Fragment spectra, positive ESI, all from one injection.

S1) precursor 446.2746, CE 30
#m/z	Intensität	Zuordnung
88.1119	999
97.0651	323	C6H9O+
102.1271	358
169.0842	404
181.1642	271
198.2254	280
381.0670	275
Interpretation: Ion formula probably C22H40NO8+. A better scan would help confirm this. (p = 0.84) The spectrum may be mixed. Retention 11 s.

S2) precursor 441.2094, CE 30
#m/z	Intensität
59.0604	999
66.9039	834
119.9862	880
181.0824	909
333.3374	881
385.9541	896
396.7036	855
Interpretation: The ion is C20H34NaO9+. This ion alone may not settle the call. Much of the strong signal is not assigned to this ion. The spectrum may be mixed. Retention 12 s.

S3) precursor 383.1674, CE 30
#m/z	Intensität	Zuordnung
108.1435	716
121.0631	795	C6H10NaO+
123.0421	999	C5H8NaO2+
123.0806	840	C8H11O+
374.0072	724
Interpretation: Likely formula C17H28O8 ([M+Na]+, ion C17H28NaO8+). This ion alone may not settle the call. (p = 0.72) The spectrum may be mixed. Retention 11 s.

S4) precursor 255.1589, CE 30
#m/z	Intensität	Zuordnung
95.0850	377	C7H11+
111.0440	999	C6H7O2+
123.0806	538	C8H11O+
159.1178	316
191.1064	500	C12H15O2+ (loss of C2H8O2)
219.1016	398
237.1839	442
Interpretation: Ion formula probably C14H23O4+. (p = 0.69) The spectrum may be mixed. Retention 12 s.

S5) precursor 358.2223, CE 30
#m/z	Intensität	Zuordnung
70.6881	357
88.1119	999	C5H14N+
99.7109	354
102.1277	576	C6H16N+
124.7944	397
Interpretation: Ion formula probably C18H32NO6+. A better scan would help confirm this. (p = 0.85) The spectrum may be mixed. Retention 11 s.

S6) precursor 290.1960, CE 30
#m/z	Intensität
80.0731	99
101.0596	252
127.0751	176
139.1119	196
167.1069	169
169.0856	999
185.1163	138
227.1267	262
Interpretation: Ion formula probably C14H28NO5+. Much of the strong signal is not assigned to this ion. The spectrum may be mixed. Retention 12 s.

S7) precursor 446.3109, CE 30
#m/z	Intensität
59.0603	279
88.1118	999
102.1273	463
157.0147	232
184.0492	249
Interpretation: Low-mass fragments fit 102.1273 C6H16N+, 88.1118 C5H14N+, 59.0603 C2H7N2+. No formula scored well. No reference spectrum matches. The spectrum may be mixed. Retention 12 s.

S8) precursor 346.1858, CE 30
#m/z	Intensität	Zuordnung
91.0135	488
111.0803	697	C7H11O+
113.0590	999	C6H9O2+
Interpretation: Ion formula probably C16H28NO7+. A better scan would help confirm this. (p = 0.71) The spectrum may be mixed. Retention 12 s.

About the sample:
Sample origin: Caenorhabditis elegans
Acquired on: Thermo Orbitrap ID-X Tribrid
Genotype: wild type
Time: day 1 adult
Method: positive mode lipidomics, C18
Material: whole worms (day 1 adults)
Medium: NGM plates with OP50, 51 mM NaCl
Sample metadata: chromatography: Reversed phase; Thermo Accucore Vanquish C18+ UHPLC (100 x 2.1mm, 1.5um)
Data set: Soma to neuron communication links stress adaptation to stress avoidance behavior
